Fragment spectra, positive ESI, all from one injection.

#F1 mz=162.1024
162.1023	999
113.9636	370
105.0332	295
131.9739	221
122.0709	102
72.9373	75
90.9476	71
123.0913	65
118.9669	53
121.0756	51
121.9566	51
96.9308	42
Best ion formula, uncertain: C9H12N3+. This spectrum alone may not be enough to confirm it. Eluted at 8.4 min.

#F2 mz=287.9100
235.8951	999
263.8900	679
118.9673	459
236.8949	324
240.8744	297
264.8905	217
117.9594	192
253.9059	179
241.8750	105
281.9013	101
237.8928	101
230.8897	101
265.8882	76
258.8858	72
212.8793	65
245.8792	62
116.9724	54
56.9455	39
Likely inorganic or metal-containing ion. Eluted at 8.6 min.

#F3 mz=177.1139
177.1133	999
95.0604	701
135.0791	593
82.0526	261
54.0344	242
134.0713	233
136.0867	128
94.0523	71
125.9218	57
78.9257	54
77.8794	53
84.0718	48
Likely formula C9H12N4 ([M+H]+, ion C9H13N4+). Eluted at 10.8 min.
Peaks: m/z 54.0344 C3H4N+ loss of C6H9N3; m/z 94.0523 C5H6N2+•; m/z 95.0604 C5H7N2+ loss of C4H6N2; m/z 134.0713 C7H8N3+ loss of C2H5N; m/z 135.0791 C7H9N3+•; m/z 136.0867 C7H10N3+ loss of C2H3N; m/z 177.1133 C9H13N4+ (precursor)

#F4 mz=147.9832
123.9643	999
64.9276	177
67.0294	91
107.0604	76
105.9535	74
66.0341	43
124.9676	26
Likely inorganic or metal-containing ion. Eluted at 11.3 min.

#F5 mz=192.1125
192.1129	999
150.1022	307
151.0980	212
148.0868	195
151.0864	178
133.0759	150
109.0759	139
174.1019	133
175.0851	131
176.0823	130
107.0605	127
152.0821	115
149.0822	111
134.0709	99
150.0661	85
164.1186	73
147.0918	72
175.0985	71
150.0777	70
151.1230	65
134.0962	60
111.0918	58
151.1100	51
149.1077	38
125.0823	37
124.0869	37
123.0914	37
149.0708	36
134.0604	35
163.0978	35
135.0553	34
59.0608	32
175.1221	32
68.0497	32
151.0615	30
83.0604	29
Best ion formula, uncertain: C10H14N3O+. Eluted at 11.7 min.
Peaks: m/z 59.0608 C2H7N2+ loss of C8H7NO; m/z 68.0497 C4H6N+ loss of C6H8N2O; m/z 83.0604 C4H7N2+ loss of C6H7NO; m/z 107.0605 C6H7N2+ loss of C4H7NO; m/z 109.0759 C6H9N2+ loss of C4H5NO; m/z 111.0918 C6H11N2+ loss of C4H3NO; m/z 123.0914 C7H11N2+ loss of C3H3NO; m/z 124.0869 C6H10N3+ loss of C4H4O; m/z 133.0759 C8H9N2+ loss of C2H5NO; m/z 134.0604 C8H8NO+ loss of C2H6N2; m/z 134.0709 C7H8N3+ loss of C3H6O; m/z 134.0962 C9H12N+ loss of CH2N2O; m/z 135.0553 C7H7N2O+ loss of C3H7N; m/z 147.0918 C9H11N2+ loss of CH3NO; m/z 148.0868 C8H10N3+ loss of C2H4O; m/z 149.0708 C8H9N2O+ loss of C2H5N; m/z 149.1077 C9H13N2+ loss of HNCO; m/z 150.0661 C7H8N3O+ loss of C3H6; m/z 150.1022 C8H12N3+ loss of C2H2O; m/z 151.0864 C8H11N2O+ loss of C2H3N; m/z 151.1100 C8H13N3+•; m/z 152.0821 C7H10N3O+ loss of C3H4; m/z 164.1186 C9H14N3+ loss of CO; m/z 174.1019 C10H12N3+ loss of H2O; m/z 176.0823 C9H10N3O+ loss of CH4; m/z 192.1129 C10H14N3O+ (precursor)

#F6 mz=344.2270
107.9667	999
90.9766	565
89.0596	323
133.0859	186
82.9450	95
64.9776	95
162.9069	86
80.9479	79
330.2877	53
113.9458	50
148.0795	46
Best ion formula, uncertain: C14H34NO8+. Some main peaks are unassigned, so the spectrum may be mixed. Eluted at 11.8 min.

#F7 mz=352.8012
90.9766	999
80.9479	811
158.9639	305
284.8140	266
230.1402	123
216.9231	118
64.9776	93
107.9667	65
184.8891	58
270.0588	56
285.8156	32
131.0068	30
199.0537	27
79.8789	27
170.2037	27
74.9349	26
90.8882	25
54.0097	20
Likely inorganic or metal-containing ion. Eluted at 11.8 min.

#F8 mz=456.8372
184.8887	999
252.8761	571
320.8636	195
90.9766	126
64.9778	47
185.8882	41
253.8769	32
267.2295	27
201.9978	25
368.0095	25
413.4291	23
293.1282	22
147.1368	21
Likely inorganic or metal-containing ion. Eluted at 11.8 min.

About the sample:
Organism or sample type: Homo sapiens
Acquired on: Q Exactive
Time: waking
Material: saliva
Extract: 80% methanol
Dataset: SEED - Saliva Dataset
Tags: saliva, human, SEED
Repository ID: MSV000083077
